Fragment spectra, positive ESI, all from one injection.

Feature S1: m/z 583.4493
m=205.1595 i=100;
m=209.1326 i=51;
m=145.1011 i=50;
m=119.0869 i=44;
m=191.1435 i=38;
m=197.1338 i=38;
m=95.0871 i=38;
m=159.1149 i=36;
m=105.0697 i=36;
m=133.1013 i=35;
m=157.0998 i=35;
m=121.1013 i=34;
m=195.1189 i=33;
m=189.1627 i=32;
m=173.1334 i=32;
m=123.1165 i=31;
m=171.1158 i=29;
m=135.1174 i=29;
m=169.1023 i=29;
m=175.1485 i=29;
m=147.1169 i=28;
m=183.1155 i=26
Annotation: By mass alone: 173.1334 C13H17+, 147.1169 C11H15+, 145.1011 C11H13+, 135.1174 C10H15+, 133.1013 C10H13+, 123.1165 C9H15+, 121.1013 C9H13+, 105.0697 C8H9+. No formula scored well. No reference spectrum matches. It comes off at 573 s.

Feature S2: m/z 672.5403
m=213.0756 i=100 (C10H13O5+);
m=211.0604 i=49 (C10H11O5+);
m=193.0487 i=25;
m=195.0660 i=19 (C10H11O4+);
m=214.0806 i=10;
m=167.0682 i=10;
m=231.0859 i=7 (C10H15O6+);
m=151.0385 i=7 (C8H7O3+);
m=196.0688 i=6;
m=571.4731 i=6 (C37H63O4+);
m=455.3412 i=5;
m=229.0793 i=4;
m=183.0690 i=4;
m=223.0662 i=4;
m=132.1002 i=4;
m=161.1321 i=4 (C12H17+);
m=173.1340 i=4;
m=262.2282 i=4;
m=193.0874 i=4;
m=203.1855 i=4;
m=131.0816 i=4;
m=300.0618 i=4
Annotation: Best ion formula, uncertain: C38H74NO8+. It comes off at 561 s.

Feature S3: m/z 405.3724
m=405.3724 i=100 (C27H49O2+ precursor);
m=195.1375 i=54 (C12H19O2+);
m=181.1220 i=52 (C11H17O2+);
m=209.1544 i=51 (C13H21O2+);
m=139.0751 i=47 (C8H11O2+);
m=223.1691 i=32 (C14H23O2+);
m=167.1066 i=27 (C10H15O2+);
m=251.1993 i=23;
m=279.2310 i=20 (C18H31O2+);
m=153.0911 i=20 (C9H13O2+);
m=265.2177 i=16 (C17H29O2+);
m=237.1852 i=14 (C15H25O2+);
m=137.0592 i=13 (C8H9O2+);
m=151.1125 i=12 (C10H15O+);
m=293.2476 i=12 (C19H33O2+);
m=349.3079 i=10;
m=335.2952 i=9 (C22H39O2+ loss of C5H10);
m=321.2810 i=9;
m=177.0901 i=8;
m=125.0594 i=8 (C7H9O2+);
m=182.1273 i=7;
m=125.0976 i=7
Annotation: Best ion formula, uncertain: C27H49O2+. A better scan would help confirm this. It comes off at 549 s.

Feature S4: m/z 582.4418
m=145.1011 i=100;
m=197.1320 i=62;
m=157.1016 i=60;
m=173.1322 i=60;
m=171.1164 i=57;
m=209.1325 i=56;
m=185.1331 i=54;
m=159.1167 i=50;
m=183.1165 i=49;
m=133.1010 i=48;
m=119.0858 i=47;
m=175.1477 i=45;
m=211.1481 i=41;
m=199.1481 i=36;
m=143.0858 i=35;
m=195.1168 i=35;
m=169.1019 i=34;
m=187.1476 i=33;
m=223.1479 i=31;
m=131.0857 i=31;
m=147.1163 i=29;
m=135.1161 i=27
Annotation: By mass alone: 173.1322 C13H17+, 171.1164 C13H15+, 169.1019 C13H13+, 159.1167 C12H15+, 157.1016 C12H13+, 147.1163 C11H15+, 145.1011 C11H13+, 143.0858 C11H11+, 135.1161 C10H15+, 133.1010 C10H13+, 131.0857 C10H11+, 119.0858 C9H11+. Tentative formulas, best first: C37H61NO2P+ 0.10. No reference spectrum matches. It comes off at 543 s.

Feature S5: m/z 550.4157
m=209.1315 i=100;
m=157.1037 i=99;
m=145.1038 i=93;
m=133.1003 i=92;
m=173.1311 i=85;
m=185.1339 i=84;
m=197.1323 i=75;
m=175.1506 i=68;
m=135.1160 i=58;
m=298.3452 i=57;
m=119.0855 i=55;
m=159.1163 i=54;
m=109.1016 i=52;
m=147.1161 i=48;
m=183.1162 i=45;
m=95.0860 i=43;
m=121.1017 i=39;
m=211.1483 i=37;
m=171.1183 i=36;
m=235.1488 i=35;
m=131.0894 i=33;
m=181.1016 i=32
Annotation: By mass alone: 159.1163 C12H15+, 121.1017 C9H13+, 119.0855 C9H11+, 109.1016 C8H13+, 95.0860 C7H11+. No formula scored well. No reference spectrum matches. It comes off at 565 s.

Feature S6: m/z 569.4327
m=109.1017 i=100 (C8H13+);
m=145.1021 i=32 (C11H13+);
m=157.1018 i=27 (C12H13+);
m=221.1529 i=26 (C14H21O2+);
m=133.1012 i=23 (C10H13+);
m=209.1324 i=22 (C16H17+);
m=197.1332 i=21 (C15H17+);
m=119.0866 i=20 (C9H11+);
m=147.1171 i=20 (C11H15+);
m=195.1169 i=20 (C15H15+);
m=183.1172 i=18 (C14H15+);
m=123.1166 i=18 (C9H15+);
m=159.1163 i=18 (C12H15+);
m=171.1159 i=17;
m=143.0856 i=16 (C11H11+);
m=211.1478 i=14 (C16H19+);
m=223.1488 i=14 (C17H19+);
m=105.0701 i=13 (C8H9+);
m=107.0869 i=12;
m=131.0844 i=12;
m=185.1330 i=11 (C14H17+);
m=169.1014 i=11 (C13H13+)
Annotation: Best ion formula, uncertain: C40H57O2+. A better scan would help confirm this. It comes off at 554 s.
Structure candidates for C40H56O2 [M+H]+, most likely first: Lutein, CC(C=CC=C(C)C=CC1=C(C)CC(O)CC1(C)C)=CC=CC=C(C)C=CC=C(C)C=CC1C(C)=CC(O)CC1(C)C, p=0.18; Zeaxanthin, CC(C=CC=C(C)C=CC1=C(C)CC(O)CC1(C)C)=CC=CC=C(C)C=CC=C(C)C=CC1=C(C)CC(O)CC1(C)C, p=0.06; something else, p=0.76

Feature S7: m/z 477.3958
m=167.0699 i=100 (C9H11O3+);
m=137.0599 i=72 (C8H9O2+);
m=445.3680 i=71 (C29H49O3+ loss of CH4O);
m=427.3560 i=63 (C29H47O2+ loss of CH6O2);
m=193.0860 i=42 (C11H13O3+);
m=179.0701 i=41 (C10H11O3+);
m=151.0756 i=41 (C9H11O2+);
m=181.0859 i=39 (C10H13O3+);
m=177.0908 i=32 (C11H13O2+);
m=417.3726 i=26 (C28H49O2+ loss of C2H4O2);
m=399.3611 i=26 (C28H47O+ loss of C2H6O3);
m=139.0747 i=26 (C8H11O2+);
m=403.3553 i=25;
m=428.3578 i=25;
m=207.1011 i=25 (C12H15O3+);
m=231.1371 i=24 (C15H19O2+);
m=446.3717 i=24;
m=165.0904 i=23 (C10H13O2+);
m=431.3526 i=22 (C28H47O3+ loss of C2H6O);
m=179.1067 i=21 (C11H15O2+);
m=189.1266 i=21;
m=213.1263 i=20
Annotation: Ion C30H53O4+, likely [M+H]+ of C30H52O4; structure open. It comes off at 556 s.
Structure candidates for C30H52O4 [M+H]+, most likely first: COC12OC(C)(CCCC(C)CCCC(C)CCCC(C)C)CCC1=C(C)C(=O)C1(C)OC12C (in silico), p=0.08; CC(=O)C1(O)C(C)=C(C)C(=O)C12CCC(C)(CCCC(C)CCCCC(C)CCCC(C)C)O2 (in silico), p=0.03; something else, p=0.89

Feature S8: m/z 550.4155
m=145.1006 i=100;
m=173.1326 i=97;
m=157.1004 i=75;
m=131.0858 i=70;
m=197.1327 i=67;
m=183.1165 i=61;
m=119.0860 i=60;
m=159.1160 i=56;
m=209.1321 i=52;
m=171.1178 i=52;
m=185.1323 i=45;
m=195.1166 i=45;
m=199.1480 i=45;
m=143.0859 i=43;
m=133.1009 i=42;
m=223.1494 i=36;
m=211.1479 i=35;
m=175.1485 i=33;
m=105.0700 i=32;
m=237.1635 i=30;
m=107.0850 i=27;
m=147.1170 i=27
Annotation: By mass alone: 173.1326 C13H17+, 171.1178 C13H15+, 147.1170 C11H15+, 145.1006 C11H13+, 143.0859 C11H11+, 133.1009 C10H13+, 131.0858 C10H11+, 119.0860 C9H11+, 107.0850 C8H11+, 105.0700 C8H9+. No formula scored well. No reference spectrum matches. It comes off at 555 s.

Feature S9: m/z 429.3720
m=165.0916 i=100 (C10H13O2+);
m=177.0915 i=25 (C11H13O2+);
m=191.1078 i=23 (C12H15O2+);
m=205.1229 i=18 (C13H17O2+);
m=163.1129 i=16 (C11H15O+);
m=149.0957 i=14 (C10H13O+);
m=166.0945 i=11;
m=167.0705 i=8;
m=175.1130 i=8;
m=219.1379 i=8 (C14H19O2+);
m=429.3723 i=7 (C29H49O2+ precursor);
m=201.1272 i=6 (C14H17O+);
m=137.0970 i=6 (C9H13O+);
m=233.1541 i=6 (C15H21O2+);
m=187.1126 i=5 (C13H15O+);
m=159.1186 i=5;
m=151.0757 i=4 (C9H11O2+);
m=177.1283 i=4 (C12H17O+);
m=179.1072 i=4;
m=189.1276 i=4;
m=173.1344 i=4;
m=135.0805 i=4
Annotation: Best ion formula, uncertain: C29H49O2+. It comes off at 548 s.
Structure candidates, most likely first: Cc1c(C)c2c(c(C)c1O)C=CC(C)(CCCC(C)CCCC(C)CCCC(C)C)O2 as [M+H]+, p=0.30; Tocopherylquinone, CC1=C(C)C(=O)C(CCC(C)(O)CCCC(C)CCCC(C)CCCC(C)C)=C(C)C1=O as [M+H-H2O]+, p=0.07; something else, p=0.63

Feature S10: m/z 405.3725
m=137.0599 i=100 (C8H9O2+);
m=151.0755 i=44 (C9H11O2+);
m=405.3696 i=40 (C27H49O2+ precursor);
m=207.1370 i=28;
m=139.0750 i=27 (C8H11O2+);
m=165.0917 i=25 (C10H13O2+);
m=403.3553 i=23;
m=193.1224 i=18 (C12H17O2+);
m=179.1069 i=16 (C11H15O2+);
m=181.1211 i=14;
m=279.2310 i=13 (C18H31O2+);
m=155.0708 i=11;
m=153.0905 i=11 (C9H13O2+);
m=209.1525 i=10;
m=145.1021 i=9 (C11H13+);
m=235.1697 i=9 (C15H23O2+);
m=109.0643 i=8 (C7H9O+);
m=195.1392 i=8 (C12H19O2+);
m=125.0595 i=8 (C7H9O2+);
m=157.1020 i=8 (C12H13+);
m=149.1343 i=8;
m=166.0910 i=8
Annotation: Best ion formula, uncertain: C27H49O2+. It comes off at 551 s.
Structure candidates for C27H48O2 [M+H]+, most likely first: 3-methoxy-4-(3,7,11,15-tetramethylhexadecyl)phenol, COc1cc(O)ccc1CCC(C)CCCC(C)CCCC(C)CCCC(C)C, p=0.10; 3-methyl-5-(3,7,11,15-tetramethylhexadecyl)benzene-1,2-diol, Cc1cc(CCC(C)CCCC(C)CCCC(C)CCCC(C)C)cc(O)c1O, p=0.07; 4-methoxy-2-(3,7,11,15-tetramethylhexadecyl)phenol, COc1ccc(O)c(CCC(C)CCCC(C)CCCC(C)CCCC(C)C)c1, p=0.06; 3-methyl-4-(3,7,11,15-tetramethylhexadecyl)benzene-1,2-diol, Cc1c(CCC(C)CCCC(C)CCCC(C)CCCC(C)C)ccc(O)c1O, p=0.05; 4-methyl-5-(3,7,11,15-tetramethylhexadecyl)benzene-1,2-diol, Cc1cc(O)c(O)cc1CCC(C)CCCC(C)CCCC(C)CCCC(C)C, p=0.04; something else, p=0.68

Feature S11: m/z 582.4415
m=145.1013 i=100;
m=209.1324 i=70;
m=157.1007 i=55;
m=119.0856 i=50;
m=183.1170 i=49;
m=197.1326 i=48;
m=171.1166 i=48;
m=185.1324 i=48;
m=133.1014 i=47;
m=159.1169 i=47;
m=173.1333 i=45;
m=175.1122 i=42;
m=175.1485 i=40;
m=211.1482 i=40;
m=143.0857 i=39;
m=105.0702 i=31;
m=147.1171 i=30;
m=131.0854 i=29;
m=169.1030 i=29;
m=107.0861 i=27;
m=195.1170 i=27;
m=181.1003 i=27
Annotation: By mass alone: 173.1333 C13H17+, 171.1166 C13H15+, 159.1169 C12H15+, 157.1007 C12H13+, 147.1171 C11H15+, 145.1013 C11H13+, 143.0857 C11H11+, 133.1014 C10H13+, 131.0854 C10H11+, 119.0856 C9H11+, 107.0861 C8H11+, 105.0702 C8H9+. Tentative formulas, best first: C39H56N3O+ 0.14. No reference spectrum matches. It comes off at 544 s.

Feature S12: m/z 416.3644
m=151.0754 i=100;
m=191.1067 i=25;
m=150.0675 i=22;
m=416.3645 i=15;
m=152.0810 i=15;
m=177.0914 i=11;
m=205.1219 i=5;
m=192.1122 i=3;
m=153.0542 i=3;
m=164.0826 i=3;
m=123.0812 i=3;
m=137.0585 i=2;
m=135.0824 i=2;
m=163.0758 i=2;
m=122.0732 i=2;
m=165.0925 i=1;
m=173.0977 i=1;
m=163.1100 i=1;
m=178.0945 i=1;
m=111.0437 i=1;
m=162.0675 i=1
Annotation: Tentative formulas, best first: C24H51NO2P+ 0.12. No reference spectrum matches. It comes off at 561 s.

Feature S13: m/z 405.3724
m=405.3721 i=100 (C27H49O2+ precursor);
m=139.0755 i=42 (C8H11O2+);
m=137.0598 i=38 (C8H9O2+);
m=153.0912 i=28 (C9H13O2+);
m=167.1069 i=27 (C10H15O2+);
m=181.1227 i=25 (C11H17O2+);
m=195.1386 i=22 (C12H19O2+);
m=209.1530 i=20 (C13H21O2+);
m=111.0807 i=16 (C7H11O+);
m=223.1703 i=14 (C14H23O2+);
m=403.3553 i=10;
m=279.2320 i=10 (C18H31O2+);
m=95.0868 i=9;
m=265.2160 i=8 (C17H29O2+);
m=151.0765 i=8 (C9H11O2+);
m=237.1848 i=8 (C15H25O2+);
m=251.2010 i=7 (C16H27O2+);
m=293.2479 i=6 (C19H33O2+);
m=165.0913 i=6 (C10H13O2+);
m=349.3083 i=6;
m=157.0854 i=6;
m=179.1069 i=5 (C11H15O2+)
Annotation: Best ion formula, uncertain: C27H49O2+. A better scan would help confirm this. It comes off at 558 s.

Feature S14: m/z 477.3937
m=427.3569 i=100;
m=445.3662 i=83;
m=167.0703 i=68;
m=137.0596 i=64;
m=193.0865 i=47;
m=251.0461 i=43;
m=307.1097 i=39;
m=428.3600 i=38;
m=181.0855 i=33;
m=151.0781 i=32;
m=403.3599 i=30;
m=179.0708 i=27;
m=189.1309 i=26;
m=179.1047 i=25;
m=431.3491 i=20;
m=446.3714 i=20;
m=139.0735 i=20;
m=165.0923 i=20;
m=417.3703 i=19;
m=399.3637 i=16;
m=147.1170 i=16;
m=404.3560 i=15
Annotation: The ion is C30H53O4+. A better scan would help confirm this. It comes off at 540 s.

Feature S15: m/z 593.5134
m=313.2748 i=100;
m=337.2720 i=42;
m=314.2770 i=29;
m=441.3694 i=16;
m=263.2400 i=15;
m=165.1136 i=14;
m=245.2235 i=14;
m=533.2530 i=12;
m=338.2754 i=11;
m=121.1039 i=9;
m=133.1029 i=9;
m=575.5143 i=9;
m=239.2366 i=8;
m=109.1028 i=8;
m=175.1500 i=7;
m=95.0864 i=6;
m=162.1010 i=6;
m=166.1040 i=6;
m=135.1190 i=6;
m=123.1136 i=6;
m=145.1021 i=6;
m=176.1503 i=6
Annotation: Ion C37H69O5+, likely [M+H]+ of C37H68O5; structure open. It comes off at 551 s.

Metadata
Sample origin: Acer (maple)
Acquired on: maXis
This injection: method: C18 reversed phase LC, maXis Q-TOF, ESI positive; extract: dichloromethane-methanol (2:1); material: maple leaves
Study: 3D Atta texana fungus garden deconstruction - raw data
